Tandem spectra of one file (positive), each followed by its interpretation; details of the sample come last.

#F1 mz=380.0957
{"peak_list": [[60.0735, 0.05], [136.0625, 0.12], [141.1569, 0.07], [204.0635, 1.00, "C9H11NNaO3+"], [205.2600, 0.06], [261.9202, 0.07], [272.9789, 0.07], [333.8569, 0.08], [348.2031, 0.06], [348.7953, 0.07], [374.0969, 0.07], [380.0966, 0.15, "C15H19NNaO9+ (precursor)"]]}
Assignment: Likely formula C15H19NO9 ([M+Na]+, ion C15H19NNaO9+). A better scan would help confirm this. RT 0.6 min.

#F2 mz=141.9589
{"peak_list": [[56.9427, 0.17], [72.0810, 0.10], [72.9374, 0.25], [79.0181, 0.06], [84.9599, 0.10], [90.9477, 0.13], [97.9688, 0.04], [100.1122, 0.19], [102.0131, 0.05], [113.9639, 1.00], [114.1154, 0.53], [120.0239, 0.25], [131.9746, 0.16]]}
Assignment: Likely inorganic or metal-containing ion. RT 0.6 min.

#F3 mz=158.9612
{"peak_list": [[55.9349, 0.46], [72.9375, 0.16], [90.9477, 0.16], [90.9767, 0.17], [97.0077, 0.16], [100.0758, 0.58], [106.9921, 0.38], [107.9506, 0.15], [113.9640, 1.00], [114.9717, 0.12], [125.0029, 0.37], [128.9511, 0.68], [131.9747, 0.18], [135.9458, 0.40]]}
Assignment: Likely inorganic or metal-containing ion. RT 0.6 min.

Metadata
Sample origin: Homo sapiens
MS platform: Q Exactive
Study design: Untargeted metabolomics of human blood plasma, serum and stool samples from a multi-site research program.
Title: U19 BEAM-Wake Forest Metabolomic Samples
Keywords: Serum, Plasma, Fecal
